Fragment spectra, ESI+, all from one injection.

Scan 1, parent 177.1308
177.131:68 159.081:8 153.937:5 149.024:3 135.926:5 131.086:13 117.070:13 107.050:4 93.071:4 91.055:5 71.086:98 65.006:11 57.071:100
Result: Likely formula C9H20OS ([M+H]+, ion C9H21OS+). Observed at 2.7 min.
Peak assignments: 57.071 C4H9+ | 65.006 CH5OS+ | 71.086 C5H11+ | 177.131 C9H21OS+ precursor

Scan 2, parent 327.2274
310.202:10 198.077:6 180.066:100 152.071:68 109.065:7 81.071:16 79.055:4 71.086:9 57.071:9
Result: Likely formula C17H27NO4 ([M+NH4]+, ion C17H31N2O4+). Much of the strong signal is not assigned to this ion. Observed at 2.7 min.

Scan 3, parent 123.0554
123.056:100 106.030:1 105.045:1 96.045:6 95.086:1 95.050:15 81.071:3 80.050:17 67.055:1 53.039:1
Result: Tentatively Nicotinamide, NC(=O)c1cccnc1 or a related isomer (C6H6N2O, [M+H]+). Likely class: Pyridines and derivatives. Observed at 2.7 min.
Peak assignments: 53.039 C4H5+ (loss of C2H2N2O) | 67.055 C5H7+ (loss of CN2O) | 80.050 C5H6N+ (loss of HNCO) | 96.045 C5H6NO+ (loss of HCN) | 106.030 C6H4NO+ (loss of NH3) | 123.056 C6H7N2O+ precursor
Candidates for C6H6N2O [M+H]+, with the chance of each: Nicotinamide, NC(=O)c1cccnc1, p=48% | none of these, p=52%

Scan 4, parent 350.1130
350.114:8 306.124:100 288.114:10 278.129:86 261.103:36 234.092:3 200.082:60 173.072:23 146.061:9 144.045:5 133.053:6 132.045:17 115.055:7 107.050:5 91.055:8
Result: Likely formula C19H15N3O4 ([M+H]+, ion C19H16N3O4+). Observed at 2.7 min.
Peak assignments: 91.055 C7H7+ | 107.050 C7H7O+ | 115.055 C9H7+ | 132.045 C8H6NO+ | 144.045 C9H6NO+ | 146.061 C9H8NO+ | 173.072 C10H9N2O+ | 200.082 C11H10N3O+ | 261.103 C17H13N2O+ (loss of C2H3NO3) | 278.129 C17H16N3O+ (loss of C2O3) | 288.114 C18H14N3O+ (loss of CH2O3) | 306.124 C18H16N3O2+ (loss of CO2) | 350.114 C19H16N3O4+ precursor

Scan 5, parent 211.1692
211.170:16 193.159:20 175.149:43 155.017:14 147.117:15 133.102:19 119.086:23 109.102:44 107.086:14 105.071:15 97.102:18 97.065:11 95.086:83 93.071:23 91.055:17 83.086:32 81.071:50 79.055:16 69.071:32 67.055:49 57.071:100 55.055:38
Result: Probably FA 13:1;O, C13H24O3, as [M+H-H2O]+. Observed at 2.7 min.
Peak assignments: 55.055 C4H7+ | 57.071 C4H9+ | 67.055 C5H7+ | 69.071 C5H9+ | 79.055 C6H7+ | 81.071 C6H9+ | 83.086 C6H11+ | 91.055 C7H7+ | 93.071 C7H9+ | 95.086 C7H11+ | 97.065 C6H9O+ | 97.102 C7H13+ | 105.071 C8H9+ | 107.086 C8H11+ | 109.102 C8H13+ | 133.102 C10H13+ (loss of C3H10O2) | 147.117 C11H15+ (loss of C2H8O2) | 175.149 C13H19+ (loss of 2 H2O) | 193.159 C13H21O+ (loss of H2O) | 211.170 C13H23O2+ precursor

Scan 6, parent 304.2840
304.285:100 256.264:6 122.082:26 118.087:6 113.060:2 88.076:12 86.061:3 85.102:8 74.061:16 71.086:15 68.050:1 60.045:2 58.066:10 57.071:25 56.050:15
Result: Likely formula C17H37NO3 ([M+H]+, ion C17H38NO3+). Likely class: Organonitrogen compounds. Observed at 2.7 min.
Peak assignments: 56.050 C3H6N+ | 57.071 C4H9+ | 58.066 C3H8N+ | 60.045 C2H6NO+ | 68.050 C4H6N+ | 71.086 C5H11+ | 74.061 C3H8NO+ | 85.102 C6H13+ | 86.061 C4H8NO+ | 88.076 C4H10NO+ | 113.060 C6H9O2+ | 118.087 C5H12NO2+ | 122.082 C4H12NO3+ | 256.264 C16H34NO+ (loss of CH4O2) | 304.285 C17H38NO3+ precursor
Candidates for C17H37NO3 [M+H]+, with the chance of each: N,N-bis(2-hydroxyethyl)tridecan-1-amine oxide, CCCCCCCCCCCCC[N+]([O-])(CCO)CCO, p=49% | none of these, p=51%

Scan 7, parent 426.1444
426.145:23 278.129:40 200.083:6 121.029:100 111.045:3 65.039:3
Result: Likely formula C25H19N3O4 ([M+H]+, ion C25H20N3O4+). Observed at 2.7 min.
Peak assignments: 121.029 C7H5O2+ | 200.083 C11H10N3O+ | 278.129 C17H16N3O+ | 426.145 C25H20N3O4+ precursor
Candidates for C25H19N3O4 [M+H]+, with the chance of each: O=C(Nc1ncc(-c2ccc(O)cc2)nc1Cc1ccccc1)C(=O)c1ccc(O)cc1 (in silico), p=20% | none of these, p=80%

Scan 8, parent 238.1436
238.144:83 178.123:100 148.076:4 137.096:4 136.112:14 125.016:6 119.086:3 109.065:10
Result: Likely formula C13H19NO3 ([M+H]+, ion C13H20NO3+). Likely class: Azoles. Observed at 2.7 min.
Peak assignments: 109.065 C7H9O+ | 136.112 C9H14N+ | 137.096 C9H13O+ | 178.123 C11H16NO+ (loss of C2H4O2) | 238.144 C13H20NO3+ precursor

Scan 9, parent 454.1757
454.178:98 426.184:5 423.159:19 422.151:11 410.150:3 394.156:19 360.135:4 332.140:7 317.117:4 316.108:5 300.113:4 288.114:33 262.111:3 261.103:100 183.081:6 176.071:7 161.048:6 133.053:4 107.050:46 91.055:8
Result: Best ion formula, uncertain: C27H24N3O4+. Observed at 2.7 min.
Peak assignments: 91.055 C7H7+ | 107.050 C7H7O+ | 176.071 C10H10NO2+ | 183.081 C13H11O+ | 261.103 C17H13N2O+ | 288.114 C18H14N3O+ | 332.140 C20H18N3O2+ | 394.156 C25H20N3O2+ (loss of C2H4O2) | 422.151 C26H20N3O3+ (loss of CH4O) | 423.159 C26H21N3O3+• | 426.184 C26H24N3O3+ (loss of CO) | 454.178 C27H24N3O4+ precursor
Candidates for C27H23N3O4 [M+H]+, with the chance of each: COC1(Cc2ccc(O)cc2)N=C2C(Cc3ccccc3)=NC(c3ccc(O)cc3)=CN2C1=O (in silico), p=15% | none of these, p=85%

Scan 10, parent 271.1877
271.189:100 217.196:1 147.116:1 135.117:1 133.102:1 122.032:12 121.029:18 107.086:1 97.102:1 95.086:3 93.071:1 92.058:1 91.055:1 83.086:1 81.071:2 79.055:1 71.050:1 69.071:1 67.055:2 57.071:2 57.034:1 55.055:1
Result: Composition C13H28NaO4+; not identified further. Another ion of the same compound would help confirm this. Observed at 2.7 min.

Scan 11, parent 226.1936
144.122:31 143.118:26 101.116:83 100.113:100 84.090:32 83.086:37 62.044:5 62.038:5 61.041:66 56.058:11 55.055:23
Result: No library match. No formula scored well. Fragments with one fitting formula: 100.113 C6H14N+, 83.086 C6H11+, 55.055 C4H7+. Observed at 2.8 min.

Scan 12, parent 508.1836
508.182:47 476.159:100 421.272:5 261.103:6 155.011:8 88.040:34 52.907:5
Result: Likely formula C28H27N3O5 ([M+Na]+, ion C28H27N3NaO5+). Another ion of the same compound would help confirm this. Observed at 2.8 min.
Peak assignments: 88.040 C3H6NO2+ | 261.103 C17H13N2O+ | 476.159 C27H23N3NaO4+ (loss of CH4O) | 508.182 C28H27N3NaO5+ precursor

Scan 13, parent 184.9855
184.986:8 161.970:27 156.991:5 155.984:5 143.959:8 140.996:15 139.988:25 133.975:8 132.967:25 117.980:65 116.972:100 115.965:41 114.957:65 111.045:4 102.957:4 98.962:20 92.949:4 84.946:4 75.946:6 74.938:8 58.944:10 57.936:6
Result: Likely inorganic or metal-containing ion. Observed at 2.8 min.

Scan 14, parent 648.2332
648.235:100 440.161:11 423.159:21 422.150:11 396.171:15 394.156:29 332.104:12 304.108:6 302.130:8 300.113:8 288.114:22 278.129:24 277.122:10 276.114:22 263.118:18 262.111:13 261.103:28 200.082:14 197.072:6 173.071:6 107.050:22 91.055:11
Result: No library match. No formula scored well. Fragments with one fitting formula: 107.050 C7H7O+, 91.055 C7H7+. Possible markers: 91.055 (benzyl or tropylium). Observed at 2.8 min.

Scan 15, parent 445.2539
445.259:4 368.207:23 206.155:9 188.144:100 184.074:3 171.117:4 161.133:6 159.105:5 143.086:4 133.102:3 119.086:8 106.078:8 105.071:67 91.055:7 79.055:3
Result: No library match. No formula scored well. Fragments with one fitting formula: 161.133 C12H17+, 119.086 C9H11+, 105.071 C8H9+, 91.055 C7H7+. Observed at 2.8 min.

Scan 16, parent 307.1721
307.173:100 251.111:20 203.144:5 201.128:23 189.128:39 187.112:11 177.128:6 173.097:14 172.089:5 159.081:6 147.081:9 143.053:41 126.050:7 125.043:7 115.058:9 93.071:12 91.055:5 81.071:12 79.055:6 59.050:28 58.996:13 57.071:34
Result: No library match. Formula candidates: C18H27O2S+ 0.90. Under C18H27O2S+: assigned ions: 251.111 C14H19O2S+, 203.144 C14H19O+, 201.128 C14H17O+, 189.128 C13H17O+, 187.112 C13H15O+, 177.128 C12H17O+, 173.097 C12H13O+, 159.081 C11H11O+, 147.081 C10H11O+, 143.053 C7H11OS+, 125.043 C7H9S+, 115.058 C6H11S+, 93.071 C7H9+, 91.055 C7H7+, 81.071 C6H9+, 79.055 C6H7+, 59.050 C3H7O+, 58.996 C2H3S+, 57.071 C4H9+. Neutral losses: C4H8 to 251.111. Observed at 2.8 min.

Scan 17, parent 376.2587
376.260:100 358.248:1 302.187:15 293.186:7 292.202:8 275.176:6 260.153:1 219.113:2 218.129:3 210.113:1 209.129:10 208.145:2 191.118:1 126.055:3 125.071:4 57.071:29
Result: [M+H]+ of C21H33N3O3, probably CC(C)(C)C(=O)Nc1cc(NC(=O)C(C)(C)C)cc(NC(=O)C(C)(C)C)c1. Likely class: Benzene and substituted derivatives. Observed at 2.8 min.
Peak assignments: 57.071 C4H9+ from *C(C)(C)C | 125.071 C6H9N2O+ | 126.055 C6H8NO2+ | 208.145 C11H18N3O+ | 209.129 C11H17N2O2+ | 210.113 C11H16NO3+ | 218.129 C12H16N3O+ | 219.113 C12H15N2O2+ | 275.176 C16H23N2O2+ from *c1cc(NC(=O)C(C)(C)C)cc(NC(=O)C(C)(C)C)c1 | 376.260 C21H34N3O3+ precursor
Candidates for C21H33N3O3 [M+H]+, with the chance of each: CC(C)(C)C(=O)Nc1cc(NC(=O)C(C)(C)C)cc(NC(=O)C(C)(C)C)c1, p=75% | none of these, p=25%

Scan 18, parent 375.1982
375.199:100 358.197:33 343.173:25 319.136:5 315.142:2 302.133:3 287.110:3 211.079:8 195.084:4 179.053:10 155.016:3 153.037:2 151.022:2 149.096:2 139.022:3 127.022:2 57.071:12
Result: Reads as iron adduct ion (FeC18H38NOCl+). Observed at 2.9 min.

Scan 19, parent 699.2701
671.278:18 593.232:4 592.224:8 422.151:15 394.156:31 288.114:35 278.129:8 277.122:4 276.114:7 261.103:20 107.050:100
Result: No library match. No formula scored well. Neutral losses: CO to 671.278. Fragments with one fitting formula: 107.050 C7H7O+. Observed at 2.9 min.

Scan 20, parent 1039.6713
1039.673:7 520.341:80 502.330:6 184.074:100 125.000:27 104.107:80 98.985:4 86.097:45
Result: Best ion formula, uncertain: C52H101N2O14P2+. Observed at 2.9 min.
Peak assignments: 86.097 C5H12N+ | 104.107 C5H14NO+ | 125.000 C2H6O4P+ | 184.074 C5H15NO4P+ | 1039.673 C52H101N2O14P2+ precursor

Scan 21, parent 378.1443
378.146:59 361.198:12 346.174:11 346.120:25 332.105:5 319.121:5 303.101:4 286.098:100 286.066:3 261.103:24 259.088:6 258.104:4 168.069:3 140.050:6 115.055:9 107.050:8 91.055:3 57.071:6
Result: Best ion formula, uncertain: C21H20N3O4+. Observed at 2.9 min.
Peak assignments: 57.071 C4H9+ | 107.050 C7H7O+ | 115.055 C9H7+ | 140.050 C10H6N+ | 258.104 C17H12N3+ | 259.088 C17H11N2O+ | 261.103 C17H13N2O+ | 286.098 C18H12N3O+ (loss of C3H8O3) | 332.105 C19H14N3O3+ (loss of C2H6O) | 346.120 C20H16N3O3+ (loss of CH4O) | 378.146 C21H20N3O4+ precursor

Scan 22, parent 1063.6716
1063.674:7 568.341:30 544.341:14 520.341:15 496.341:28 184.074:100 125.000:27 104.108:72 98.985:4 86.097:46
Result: Best ion formula, uncertain: C54H101N2O14P2+. Observed at 2.9 min.
Peak assignments: 86.097 C5H12N+ | 98.985 H4O4P+ | 104.108 C5H14NO+ | 125.000 C2H6O4P+ | 184.074 C5H15NO4P+ | 1063.674 C54H101N2O14P2+ precursor

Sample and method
Source: Mus musculus
Acquired on: Q Exactive Plus
Preparation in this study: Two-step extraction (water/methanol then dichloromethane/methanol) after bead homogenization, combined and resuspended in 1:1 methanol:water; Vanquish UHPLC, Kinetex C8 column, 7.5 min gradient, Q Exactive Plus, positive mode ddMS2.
This injection: latitude and longitude as deposited: 35.19 N, 97.44 W; extract: methanol-water then dichloromethane-methanol; treatment: uninfected control; material: lung tissue; method: C8 reverse phase, positive polarity, ddMS2, Q Exactive Plus; health: healthy
Data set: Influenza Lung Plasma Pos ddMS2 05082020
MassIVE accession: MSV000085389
